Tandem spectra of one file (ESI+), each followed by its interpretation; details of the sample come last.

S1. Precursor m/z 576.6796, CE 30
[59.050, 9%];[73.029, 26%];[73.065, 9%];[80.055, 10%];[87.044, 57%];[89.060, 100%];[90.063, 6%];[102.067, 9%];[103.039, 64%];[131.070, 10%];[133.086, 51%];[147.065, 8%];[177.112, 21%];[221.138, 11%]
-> By mass alone: 131.070 C6H11O3+, 103.039 C4H7O3+, 89.060 C4H9O2+, 87.044 C4H7O2+, 73.065 C4H9O+, 73.029 C3H5O2+, 59.050 C3H7O+. The spectrum may be mixed. tR 609 s.

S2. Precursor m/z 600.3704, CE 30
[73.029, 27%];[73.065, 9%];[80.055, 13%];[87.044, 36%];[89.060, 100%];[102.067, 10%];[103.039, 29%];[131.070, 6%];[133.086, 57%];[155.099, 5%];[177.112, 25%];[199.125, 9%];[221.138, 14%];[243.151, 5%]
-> By mass alone: 131.070 C6H11O3+, 103.039 C4H7O3+, 89.060 C4H9O2+, 87.044 C4H7O2+, 73.065 C4H9O+, 73.029 C3H5O2+. The spectrum may be mixed. tR 612 s.

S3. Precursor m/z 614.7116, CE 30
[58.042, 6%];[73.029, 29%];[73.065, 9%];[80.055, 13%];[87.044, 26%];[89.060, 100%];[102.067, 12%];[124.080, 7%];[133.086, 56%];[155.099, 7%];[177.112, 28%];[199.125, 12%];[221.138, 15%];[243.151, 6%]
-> By mass alone: 89.060 C4H9O2+, 87.044 C4H7O2+, 73.065 C4H9O+, 73.029 C3H5O2+. The spectrum may be mixed. tR 614 s.

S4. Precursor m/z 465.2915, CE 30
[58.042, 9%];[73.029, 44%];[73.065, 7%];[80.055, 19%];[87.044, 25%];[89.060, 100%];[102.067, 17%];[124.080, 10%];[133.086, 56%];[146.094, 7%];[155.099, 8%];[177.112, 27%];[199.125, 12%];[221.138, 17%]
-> By mass alone: 89.060 C4H9O2+, 87.044 C4H7O2+, 73.065 C4H9O+, 73.029 C3H5O2+. Formula candidates: C20H41N4O8+, score 0.10. The spectrum may be mixed. tR 615 s.

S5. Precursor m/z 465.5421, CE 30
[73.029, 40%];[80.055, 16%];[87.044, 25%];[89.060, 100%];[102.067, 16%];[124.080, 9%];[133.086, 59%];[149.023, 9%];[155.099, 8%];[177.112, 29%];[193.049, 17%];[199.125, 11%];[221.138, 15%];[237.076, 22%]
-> By mass alone: 89.060 C4H9O2+, 87.044 C4H7O2+, 73.029 C3H5O2+. The spectrum may be mixed. tR 615 s.

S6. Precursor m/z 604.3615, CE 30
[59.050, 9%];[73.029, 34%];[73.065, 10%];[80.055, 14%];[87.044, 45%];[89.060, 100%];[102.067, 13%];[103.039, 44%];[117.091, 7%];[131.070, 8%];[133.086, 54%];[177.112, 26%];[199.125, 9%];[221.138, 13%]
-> By mass alone: 131.070 C6H11O3+, 117.091 C6H13O2+, 103.039 C4H7O3+, 89.060 C4H9O2+, 87.044 C4H7O2+, 73.065 C4H9O+, 73.029 C3H5O2+, 59.050 C3H7O+. Formula candidates: C30H55NO9P+, score 0.33; C31H55ClNO8+, score 0.13. The spectrum may be mixed. tR 616 s.

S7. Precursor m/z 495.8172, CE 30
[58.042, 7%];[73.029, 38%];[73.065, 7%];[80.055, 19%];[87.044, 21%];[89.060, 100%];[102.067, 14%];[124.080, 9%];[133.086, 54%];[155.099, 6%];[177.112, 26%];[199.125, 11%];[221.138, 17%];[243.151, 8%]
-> Likely multiply charged ion. This ion alone may not settle the call. The spectrum may be mixed. tR 618 s.

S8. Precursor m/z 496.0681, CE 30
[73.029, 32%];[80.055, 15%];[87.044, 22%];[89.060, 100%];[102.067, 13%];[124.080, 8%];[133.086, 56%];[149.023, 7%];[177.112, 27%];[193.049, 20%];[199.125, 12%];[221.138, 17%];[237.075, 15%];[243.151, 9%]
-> By mass alone: 89.060 C4H9O2+, 87.044 C4H7O2+, 73.029 C3H5O2+. Formula candidates: C13H23NO17P+, score 0.21. The spectrum may be mixed. tR 618 s.

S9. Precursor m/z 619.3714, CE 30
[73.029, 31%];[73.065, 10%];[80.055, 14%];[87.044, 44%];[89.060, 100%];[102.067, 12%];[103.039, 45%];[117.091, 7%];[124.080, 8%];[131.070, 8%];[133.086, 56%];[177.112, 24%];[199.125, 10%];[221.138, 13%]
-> By mass alone: 131.070 C6H11O3+, 117.091 C6H13O2+, 103.039 C4H7O3+, 89.060 C4H9O2+, 87.044 C4H7O2+, 73.065 C4H9O+, 73.029 C3H5O2+. The spectrum may be mixed. tR 620 s.

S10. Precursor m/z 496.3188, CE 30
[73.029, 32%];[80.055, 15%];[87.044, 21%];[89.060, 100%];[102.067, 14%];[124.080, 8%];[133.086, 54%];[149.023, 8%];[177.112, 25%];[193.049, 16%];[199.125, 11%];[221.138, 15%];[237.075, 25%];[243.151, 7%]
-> By mass alone: 89.060 C4H9O2+, 87.044 C4H7O2+, 73.029 C3H5O2+. The spectrum may be mixed. tR 620 s.

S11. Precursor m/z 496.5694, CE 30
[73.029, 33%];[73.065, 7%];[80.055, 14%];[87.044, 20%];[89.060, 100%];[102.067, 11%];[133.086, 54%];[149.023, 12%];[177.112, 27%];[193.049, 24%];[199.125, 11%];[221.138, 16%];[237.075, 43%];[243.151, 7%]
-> By mass alone: 89.060 C4H9O2+, 87.044 C4H7O2+, 73.065 C4H9O+, 73.029 C3H5O2+. The spectrum may be mixed. tR 621 s.

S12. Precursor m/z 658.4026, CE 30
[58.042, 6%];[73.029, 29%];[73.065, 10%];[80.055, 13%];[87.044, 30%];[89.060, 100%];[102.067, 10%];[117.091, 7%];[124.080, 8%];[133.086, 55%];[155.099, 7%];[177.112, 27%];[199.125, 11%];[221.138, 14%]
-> By mass alone: 117.091 C6H13O2+, 89.060 C4H9O2+, 87.044 C4H7O2+, 73.065 C4H9O+, 73.029 C3H5O2+. The spectrum may be mixed. tR 625 s.

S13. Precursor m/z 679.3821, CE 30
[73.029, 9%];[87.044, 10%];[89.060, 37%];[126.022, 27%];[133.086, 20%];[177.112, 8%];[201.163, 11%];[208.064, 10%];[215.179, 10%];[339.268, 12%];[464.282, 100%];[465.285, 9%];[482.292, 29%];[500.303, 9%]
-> C32H59N2O11S+; most likely C32H55NO11S as [M+NH4]+. No structure assigned. tR 626 s.
Fragment ions: 73.029 C3H5O2+; 87.044 C4H7O2+; 89.060 C4H9O2+; 126.022 C2H8NO3S+; 177.112 C8H17O4+; 201.163 C15H21+; 208.064 C7H14NO4S+; 215.179 C16H23+; 339.268 C24H35O+; 482.292 C26H44NO5S+ loss of C6H15NO6; 500.303 C26H46NO6S+ loss of C6H13NO5
Possible structures for C32H55NO11S [M+NH4]+ (probability): 9% CC(CCC(=O)NCCS(=O)(=O)O)C1CCC2C3C(O)CC4CC(OC5OC(CO)C(O)C(O)C5O)CCC4(C)C3CCC12C (in silico); 3% CC(CCC(=O)NCCS(=O)(=O)O)C1CCC2C3C(OC4OC(CO)C(O)C(O)C4O)CC4CC(O)CCC4(C)C3CCC12C (in silico); 88% other

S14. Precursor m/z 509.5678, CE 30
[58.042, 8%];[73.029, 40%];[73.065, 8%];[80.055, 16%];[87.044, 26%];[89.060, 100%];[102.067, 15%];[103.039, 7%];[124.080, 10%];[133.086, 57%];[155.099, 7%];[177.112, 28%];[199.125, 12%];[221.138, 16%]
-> By mass alone: 103.039 C4H7O3+, 89.060 C4H9O2+, 87.044 C4H7O2+, 73.065 C4H9O+, 73.029 C3H5O2+. The spectrum may be mixed. tR 627 s.

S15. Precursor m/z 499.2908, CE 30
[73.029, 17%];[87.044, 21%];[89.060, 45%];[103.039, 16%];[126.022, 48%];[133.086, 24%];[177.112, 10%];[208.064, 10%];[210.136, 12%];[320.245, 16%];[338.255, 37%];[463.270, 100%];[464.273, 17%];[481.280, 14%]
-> Precursor loses 2 H2O to 463.270. By mass alone: 103.039 C4H7O3+, 89.060 C4H9O2+, 87.044 C4H7O2+, 73.029 C3H5O2+. The spectrum may be mixed. tR 628 s.

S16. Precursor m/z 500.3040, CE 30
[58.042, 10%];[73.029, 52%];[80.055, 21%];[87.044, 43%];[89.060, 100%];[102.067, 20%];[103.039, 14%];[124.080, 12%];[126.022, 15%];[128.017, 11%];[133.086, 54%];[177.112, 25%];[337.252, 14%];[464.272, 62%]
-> By mass alone: 103.039 C4H7O3+, 89.060 C4H9O2+, 87.044 C4H7O2+, 73.029 C3H5O2+. The spectrum may be mixed. tR 629 s.

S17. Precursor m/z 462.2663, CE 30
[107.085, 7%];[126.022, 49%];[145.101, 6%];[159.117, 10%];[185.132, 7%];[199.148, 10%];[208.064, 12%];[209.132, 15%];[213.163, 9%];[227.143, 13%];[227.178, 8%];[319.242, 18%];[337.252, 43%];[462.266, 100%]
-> Best ion formula, uncertain: C26H40NO4S+. tR 629 s.
Fragment ions: 107.085 C8H11+; 126.022 C2H8NO3S+; 145.101 C11H13+; 159.117 C12H15+; 185.132 C14H17+; 199.148 C15H19+; 208.064 C7H14NO4S+; 209.132 C16H17+; 213.163 C16H21+; 227.143 C16H19O+; 227.178 C17H23+; 319.242 C24H31+ loss of C2H9NO4S; 337.252 C24H33O+ loss of C2H7NO3S; 462.266 C26H40NO4S+ (precursor)

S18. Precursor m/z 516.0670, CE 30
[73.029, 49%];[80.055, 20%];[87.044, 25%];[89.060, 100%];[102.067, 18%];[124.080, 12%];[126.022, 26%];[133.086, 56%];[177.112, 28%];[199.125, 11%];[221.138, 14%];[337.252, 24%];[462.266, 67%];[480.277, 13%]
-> By mass alone: 89.060 C4H9O2+, 87.044 C4H7O2+, 73.029 C3H5O2+. The spectrum may be mixed. tR 630 s.

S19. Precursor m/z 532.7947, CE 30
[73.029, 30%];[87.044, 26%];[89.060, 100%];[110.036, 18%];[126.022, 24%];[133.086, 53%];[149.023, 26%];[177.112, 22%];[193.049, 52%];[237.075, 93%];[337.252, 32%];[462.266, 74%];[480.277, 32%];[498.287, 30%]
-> By mass alone: 89.060 C4H9O2+, 87.044 C4H7O2+, 73.029 C3H5O2+. The spectrum may be mixed. tR 630 s.

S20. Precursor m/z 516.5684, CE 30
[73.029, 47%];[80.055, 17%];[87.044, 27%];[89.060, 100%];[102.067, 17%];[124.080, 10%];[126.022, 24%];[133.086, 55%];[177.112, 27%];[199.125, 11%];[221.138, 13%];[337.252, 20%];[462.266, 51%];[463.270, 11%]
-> By mass alone: 89.060 C4H9O2+, 87.044 C4H7O2+, 73.029 C3H5O2+. The spectrum may be mixed. tR 630 s.

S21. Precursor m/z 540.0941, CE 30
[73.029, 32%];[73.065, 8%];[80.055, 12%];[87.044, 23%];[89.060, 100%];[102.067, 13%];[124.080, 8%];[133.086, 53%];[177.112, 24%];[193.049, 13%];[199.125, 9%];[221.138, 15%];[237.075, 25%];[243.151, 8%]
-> By mass alone: 89.060 C4H9O2+, 87.044 C4H7O2+, 73.065 C4H9O+, 73.029 C3H5O2+. Formula candidates: C15H27NO18P+, score 0.19. The spectrum may be mixed. tR 631 s.

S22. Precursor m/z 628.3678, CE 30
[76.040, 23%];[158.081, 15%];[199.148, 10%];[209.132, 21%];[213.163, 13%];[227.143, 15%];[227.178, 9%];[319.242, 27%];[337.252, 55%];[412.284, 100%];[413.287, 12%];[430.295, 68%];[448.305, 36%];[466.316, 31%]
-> C32H54NO11+; most likely C32H53NO11 as [M+H]+. No structure assigned. Class: Steroids and steroid derivatives. tR 631 s.
Fragment ions: 76.040 C2H6NO2+; 158.081 C7H12NO3+; 199.148 C15H19+; 209.132 C16H17+; 213.163 C16H21+; 227.143 C16H19O+; 227.178 C17H23+; 319.242 C24H31+; 337.252 C24H33O+; 430.295 C26H40NO4+ loss of C6H14O7; 448.305 C26H42NO5+ loss of C6H12O6; 466.316 C26H44NO6+ loss of C6H10O5
Possible structures for C32H53NO11 [M+H]+ (probability): 8% CC(CCC(=O)NCC(=O)O)C1CCC2C3C(O)CC4CC(OC5OC(CO)C(O)C(O)C5O)CCC4(C)C3CC(O)C12C (in silico); 3% CC(CCC(=O)NCC(=O)O)C1CCC2C3C(O)CC4CC(O)CCC4(C)C3CC(OC3OC(CO)C(O)C(O)C3O)C12C (in silico); 89% other

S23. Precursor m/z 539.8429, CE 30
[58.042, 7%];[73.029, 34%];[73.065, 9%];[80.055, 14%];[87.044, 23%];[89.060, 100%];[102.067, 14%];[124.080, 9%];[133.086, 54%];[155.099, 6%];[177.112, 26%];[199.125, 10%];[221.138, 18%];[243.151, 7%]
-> Likely multiply charged ion. This ion alone may not settle the call. The spectrum may be mixed. tR 631 s.

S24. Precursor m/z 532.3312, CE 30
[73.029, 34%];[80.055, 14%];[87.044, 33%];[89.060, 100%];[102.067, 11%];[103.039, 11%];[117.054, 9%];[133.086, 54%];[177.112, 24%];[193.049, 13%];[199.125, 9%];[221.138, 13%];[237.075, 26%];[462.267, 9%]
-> Best ion formula, uncertain: C23H50NO12+. The spectrum may be mixed. tR 632 s.
Fragment ions: 73.029 C3H5O2+; 87.044 C4H7O2+; 89.060 C4H9O2+; 103.039 C4H7O3+; 117.054 C5H9O3+; 177.112 C8H17O4+; 193.049 C10H9O4+; 221.138 C10H21O5+; 237.075 C12H13O5+
Possible structures for C23H46O12 [M+NH4]+ (probability): 9% CCOC(=O)CCOCCOCCOCCOCCOCCOCCOCCOCCOCCO; 9% OCCOCCOCCOCCOCCOCCOCCOCCOCCOCCOCC1CO1; 4% O=CCCOCCOCCOCCOCCOCCOCCOCCOCCOCCOCCO (in silico); 78% other

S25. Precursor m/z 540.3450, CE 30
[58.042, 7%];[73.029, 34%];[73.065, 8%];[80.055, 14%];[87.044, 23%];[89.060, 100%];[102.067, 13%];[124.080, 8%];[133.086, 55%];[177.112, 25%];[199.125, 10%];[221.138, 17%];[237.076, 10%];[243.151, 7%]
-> By mass alone: 89.060 C4H9O2+, 87.044 C4H7O2+, 73.065 C4H9O+, 73.029 C3H5O2+. Formula candidates: C29H51NO6P+, score 0.23. The spectrum may be mixed. tR 632 s.

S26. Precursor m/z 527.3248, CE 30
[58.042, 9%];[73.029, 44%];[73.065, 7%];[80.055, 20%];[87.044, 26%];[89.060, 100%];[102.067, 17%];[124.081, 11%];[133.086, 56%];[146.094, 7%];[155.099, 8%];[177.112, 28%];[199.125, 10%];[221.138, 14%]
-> By mass alone: 89.060 C4H9O2+, 87.044 C4H7O2+, 73.065 C4H9O+, 73.029 C3H5O2+. Formula candidates: C25H53O7P2+, score 0.38. The spectrum may be mixed. tR 632 s.

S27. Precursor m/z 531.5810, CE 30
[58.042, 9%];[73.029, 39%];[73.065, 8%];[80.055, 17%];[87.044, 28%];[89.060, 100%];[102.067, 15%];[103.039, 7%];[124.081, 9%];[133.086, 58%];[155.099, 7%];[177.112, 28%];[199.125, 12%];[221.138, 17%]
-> By mass alone: 103.039 C4H7O3+, 89.060 C4H9O2+, 87.044 C4H7O2+, 73.065 C4H9O+, 73.029 C3H5O2+. The spectrum may be mixed. tR 632 s.

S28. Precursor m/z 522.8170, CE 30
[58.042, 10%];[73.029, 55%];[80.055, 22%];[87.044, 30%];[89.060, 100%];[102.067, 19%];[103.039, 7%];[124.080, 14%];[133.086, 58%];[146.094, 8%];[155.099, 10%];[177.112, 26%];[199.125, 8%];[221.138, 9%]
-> By mass alone: 103.039 C4H7O3+, 89.060 C4H9O2+, 87.044 C4H7O2+, 73.029 C3H5O2+. The spectrum may be mixed. tR 633 s.

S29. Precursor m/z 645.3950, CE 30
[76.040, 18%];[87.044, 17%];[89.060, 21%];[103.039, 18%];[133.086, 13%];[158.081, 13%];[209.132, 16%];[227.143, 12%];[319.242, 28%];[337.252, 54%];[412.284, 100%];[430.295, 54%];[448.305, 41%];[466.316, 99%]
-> C32H57N2O11+; most likely C32H53NO11 as [M+NH4]+. No structure assigned. Class: Steroids and steroid derivatives. tR 635 s.
Fragment ions: 76.040 C2H6NO2+; 87.044 C4H7O2+; 89.060 C4H9O2+; 103.039 C4H7O3+; 158.081 C7H12NO3+; 209.132 C16H17+; 227.143 C16H19O+; 319.242 C24H31+; 337.252 C24H33O+; 448.305 C26H42NO5+ loss of C6H15NO6; 466.316 C26H44NO6+ loss of C6H13NO5
Possible structures for C32H53NO11 [M+NH4]+ (probability): 7% CC(CCC(=O)NCC(=O)O)C1CCC2C3C(O)CC4CC(OC5OC(CO)C(O)C(O)C5O)CCC4(C)C3CC(O)C12C (in silico); 4% CC(CCC(=O)NCC(=O)O)C1CCC2C3C(O)CC4CC(O)CCC4(C)C3CC(OC3OC(CO)C(O)C(O)C3O)C12C (in silico); 89% other

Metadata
Acquired on: Thermo Scientific Q Exactive Plus
